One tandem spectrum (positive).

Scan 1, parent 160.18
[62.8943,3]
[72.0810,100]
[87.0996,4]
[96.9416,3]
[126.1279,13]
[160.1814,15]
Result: Small ions: 72.0810 C4H10N+. RT = 955 s

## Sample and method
Species: Homo sapiens
Mass spectrometer: Q Exactive
Smoking: NonSmoker
Clinical group: resistant hypertension patients
Method: pHILIC, Q Exactive, positive mode MS/MS
Extract: chloroform/methanol/water (1:3:1)
Material: urine
Data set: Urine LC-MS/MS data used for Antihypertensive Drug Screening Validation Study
